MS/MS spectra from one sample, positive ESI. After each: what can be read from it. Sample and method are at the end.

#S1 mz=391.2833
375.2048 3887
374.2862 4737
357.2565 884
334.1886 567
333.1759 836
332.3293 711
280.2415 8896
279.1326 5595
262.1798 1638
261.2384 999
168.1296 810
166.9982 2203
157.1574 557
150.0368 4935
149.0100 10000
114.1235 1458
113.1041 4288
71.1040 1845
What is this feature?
Ion formula C24H39O4+; adduct and structure open. A better scan would help confirm this. Much of the strong signal is not assigned to this ion. Retention time: 25.7 min.

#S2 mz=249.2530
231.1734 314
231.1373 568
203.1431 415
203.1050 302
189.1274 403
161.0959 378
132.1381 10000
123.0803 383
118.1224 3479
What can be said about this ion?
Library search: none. No formula scored well. By mass alone: 132.1381 C7H18NO+, 118.1224 C6H16NO+. Retention time: 24.6 min.

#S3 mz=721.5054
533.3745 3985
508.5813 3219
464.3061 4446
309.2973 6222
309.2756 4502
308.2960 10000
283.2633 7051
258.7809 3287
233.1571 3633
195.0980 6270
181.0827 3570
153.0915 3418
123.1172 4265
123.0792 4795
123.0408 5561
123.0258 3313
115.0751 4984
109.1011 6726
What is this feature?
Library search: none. No formula scored well. By mass alone: 123.1172 C9H15+, 109.1011 C8H13+. Retention time: 24.4 min.

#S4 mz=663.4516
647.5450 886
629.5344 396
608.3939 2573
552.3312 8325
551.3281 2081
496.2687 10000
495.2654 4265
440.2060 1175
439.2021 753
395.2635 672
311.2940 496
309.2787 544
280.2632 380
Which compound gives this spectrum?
Likely Tris(2,4-di-tert-butylphenyl)phosphate, CC(C)(C)c1ccc(OP(=O)(Oc2ccc(C(C)(C)C)cc2C(C)(C)C)Oc2ccc(C(C)(C)C)cc2C(C)(C)C)c(C(C)(C)C)c1 (C42H63O4P, [M+H]+). Retention time: 24.7 min.

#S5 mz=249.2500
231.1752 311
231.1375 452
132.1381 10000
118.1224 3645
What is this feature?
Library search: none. No formula scored well. Retention time: 25.5 min.

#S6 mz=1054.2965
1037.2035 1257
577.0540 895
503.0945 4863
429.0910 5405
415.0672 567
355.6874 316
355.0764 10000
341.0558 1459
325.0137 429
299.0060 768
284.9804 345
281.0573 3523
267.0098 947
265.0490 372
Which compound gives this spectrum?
Reads as siloxane background ion. A better scan would help confirm this. Retention time: 25.1 min.

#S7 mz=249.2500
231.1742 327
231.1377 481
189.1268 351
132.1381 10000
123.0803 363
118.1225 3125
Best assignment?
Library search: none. No formula scored well. Retention time: 25.0 min.

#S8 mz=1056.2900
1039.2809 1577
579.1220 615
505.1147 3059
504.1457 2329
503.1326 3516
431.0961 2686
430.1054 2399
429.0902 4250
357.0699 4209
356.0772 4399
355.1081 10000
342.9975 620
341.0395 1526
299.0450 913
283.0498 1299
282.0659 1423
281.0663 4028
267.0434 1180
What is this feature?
Reads as siloxane background ion. A better scan would help confirm this. Retention time: 25.1 min.

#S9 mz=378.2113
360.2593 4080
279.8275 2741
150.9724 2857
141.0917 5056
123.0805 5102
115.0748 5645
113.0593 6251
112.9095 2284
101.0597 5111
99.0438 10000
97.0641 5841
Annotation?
Ion formula probably C17H32NO8+. The call may need more than this one scan. Retention time: 24.8 min.
Annotated peaks: 97.0641 C6H9O+; 99.0438 C5H7O2+; 101.0597 C5H9O2+; 113.0593 C6H9O2+; 115.0748 C6H11O2+; 123.0805 C8H11O+; 141.0917 C8H13O2+

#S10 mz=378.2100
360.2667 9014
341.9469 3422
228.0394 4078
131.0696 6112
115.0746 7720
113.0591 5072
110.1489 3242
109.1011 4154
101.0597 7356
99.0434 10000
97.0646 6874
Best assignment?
Ion formula probably C17H32NO8+. A better scan would help confirm this. Retention time: 25.7 min.
Annotated peaks: 97.0646 C6H9O+; 99.0434 C5H7O2+; 101.0597 C5H9O2+; 109.1011 C8H13+; 113.0591 C6H9O2+; 115.0746 C6H11O2+; 131.0696 C6H11O3+

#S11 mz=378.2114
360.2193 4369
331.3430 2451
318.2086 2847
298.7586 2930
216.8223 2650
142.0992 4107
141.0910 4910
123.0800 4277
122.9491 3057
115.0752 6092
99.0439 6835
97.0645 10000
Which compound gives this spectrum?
Ion formula probably C17H32NO8+. The call may need more than this one scan. Retention time: 25.0 min.
Annotated peaks: 97.0645 C6H9O+; 99.0439 C5H7O2+; 115.0752 C6H11O2+; 123.0800 C8H11O+; 141.0910 C8H13O2+

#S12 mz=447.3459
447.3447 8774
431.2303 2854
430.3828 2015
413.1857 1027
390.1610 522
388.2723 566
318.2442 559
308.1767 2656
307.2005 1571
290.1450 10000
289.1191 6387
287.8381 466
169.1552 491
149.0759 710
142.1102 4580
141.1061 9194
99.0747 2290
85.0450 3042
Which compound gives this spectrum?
Ion formula probably C28H47O4+. A better scan would help confirm this. Much of the strong signal is not assigned to this ion. Retention time: 25.5 min.

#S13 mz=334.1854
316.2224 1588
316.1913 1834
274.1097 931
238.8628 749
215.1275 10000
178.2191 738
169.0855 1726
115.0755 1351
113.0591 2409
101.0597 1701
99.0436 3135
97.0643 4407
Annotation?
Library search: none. Tentative formulas, best first: C15H28NO7+, score 0.72. Under C15H28NO7+: main product ions: 215.1275 C11H19O4+, 169.0855 C9H13O3+, 115.0755 C6H11O2+, 113.0591 C6H9O2+, 101.0597 C5H9O2+, 99.0436 C5H7O2+, 97.0643 C6H9O+. Retention time: 24.4 min.

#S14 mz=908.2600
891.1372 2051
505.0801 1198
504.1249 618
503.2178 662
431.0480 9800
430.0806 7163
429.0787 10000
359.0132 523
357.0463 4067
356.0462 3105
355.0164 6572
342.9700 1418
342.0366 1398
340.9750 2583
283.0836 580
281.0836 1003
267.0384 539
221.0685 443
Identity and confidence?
Reads as siloxane background ion. A better scan would help confirm this. Retention time: 24.2 min.

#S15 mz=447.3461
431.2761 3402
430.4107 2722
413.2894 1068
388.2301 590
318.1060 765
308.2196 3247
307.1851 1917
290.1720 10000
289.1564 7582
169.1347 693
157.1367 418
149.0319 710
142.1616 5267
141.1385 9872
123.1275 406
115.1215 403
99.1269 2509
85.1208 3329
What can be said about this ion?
Ion formula probably C28H47O4+. A better scan would help confirm this. Much of the strong signal is not assigned to this ion. Retention time: 24.3 min.

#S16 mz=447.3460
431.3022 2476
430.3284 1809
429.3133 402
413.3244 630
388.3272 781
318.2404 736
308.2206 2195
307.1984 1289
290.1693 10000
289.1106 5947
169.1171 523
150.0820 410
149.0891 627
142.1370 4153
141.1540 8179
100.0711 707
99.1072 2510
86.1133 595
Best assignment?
Ion formula probably C28H47O4+. A better scan would help confirm this. Much of the strong signal is not assigned to this ion. Retention time: 25.2 min.

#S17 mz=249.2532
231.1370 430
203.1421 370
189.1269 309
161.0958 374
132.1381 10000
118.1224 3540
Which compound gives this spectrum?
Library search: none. No formula scored well. By mass alone: 132.1381 C7H18NO+, 118.1224 C6H16NO+. Retention time: 25.8 min.

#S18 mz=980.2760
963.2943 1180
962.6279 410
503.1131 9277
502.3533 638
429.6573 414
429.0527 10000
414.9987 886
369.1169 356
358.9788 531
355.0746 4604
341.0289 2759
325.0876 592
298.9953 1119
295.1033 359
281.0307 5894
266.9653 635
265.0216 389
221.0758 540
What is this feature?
Reads as siloxane background ion. A better scan would help confirm this. Retention time: 24.7 min.

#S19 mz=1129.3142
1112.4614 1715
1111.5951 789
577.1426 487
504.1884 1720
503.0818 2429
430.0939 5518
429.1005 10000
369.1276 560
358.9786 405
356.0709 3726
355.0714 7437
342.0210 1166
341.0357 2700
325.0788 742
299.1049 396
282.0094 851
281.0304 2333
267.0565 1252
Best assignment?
Reads as siloxane background ion. A better scan would help confirm this. Retention time: 25.6 min.

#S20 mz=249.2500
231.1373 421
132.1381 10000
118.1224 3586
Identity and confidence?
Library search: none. No formula scored well. Retention time: 26.1 min.

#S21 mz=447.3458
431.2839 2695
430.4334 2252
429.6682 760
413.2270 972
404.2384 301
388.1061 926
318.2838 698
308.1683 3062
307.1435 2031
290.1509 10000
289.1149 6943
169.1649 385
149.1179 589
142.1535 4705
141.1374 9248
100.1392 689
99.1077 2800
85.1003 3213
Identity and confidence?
Ion formula probably C28H47O4+. A better scan would help confirm this. Much of the strong signal is not assigned to this ion. Retention time: 25.7 min.

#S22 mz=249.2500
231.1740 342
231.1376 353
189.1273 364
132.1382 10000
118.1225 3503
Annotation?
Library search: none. No formula scored well. Retention time: 25.4 min.

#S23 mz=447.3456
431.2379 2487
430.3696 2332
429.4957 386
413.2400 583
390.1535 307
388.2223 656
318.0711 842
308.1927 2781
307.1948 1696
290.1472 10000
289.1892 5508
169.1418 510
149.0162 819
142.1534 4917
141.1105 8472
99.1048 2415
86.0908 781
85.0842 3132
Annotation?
Ion formula probably C28H47O4+. A better scan would help confirm this. Much of the strong signal is not assigned to this ion. Retention time: 25.8 min.

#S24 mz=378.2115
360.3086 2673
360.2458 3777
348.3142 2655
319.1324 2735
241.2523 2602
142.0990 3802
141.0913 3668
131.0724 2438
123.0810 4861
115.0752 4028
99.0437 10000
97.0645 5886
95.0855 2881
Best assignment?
Ion formula probably C17H32NO8+. A better scan would help confirm this. Retention time: 25.3 min.
Annotated peaks: 95.0855 C7H11+; 97.0645 C6H9O+; 99.0437 C5H7O2+; 115.0752 C6H11O2+; 123.0810 C8H11O+; 141.0913 C8H13O2+

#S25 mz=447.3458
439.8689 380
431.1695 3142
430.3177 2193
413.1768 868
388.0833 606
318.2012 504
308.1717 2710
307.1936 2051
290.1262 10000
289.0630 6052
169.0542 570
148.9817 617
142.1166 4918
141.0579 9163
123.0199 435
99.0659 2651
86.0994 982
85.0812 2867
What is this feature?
Ion formula probably C28H47O4+. A better scan would help confirm this. Much of the strong signal is not assigned to this ion. Retention time: 25.0 min.

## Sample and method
Mass spectrometer: LTQ Velos ETD
Study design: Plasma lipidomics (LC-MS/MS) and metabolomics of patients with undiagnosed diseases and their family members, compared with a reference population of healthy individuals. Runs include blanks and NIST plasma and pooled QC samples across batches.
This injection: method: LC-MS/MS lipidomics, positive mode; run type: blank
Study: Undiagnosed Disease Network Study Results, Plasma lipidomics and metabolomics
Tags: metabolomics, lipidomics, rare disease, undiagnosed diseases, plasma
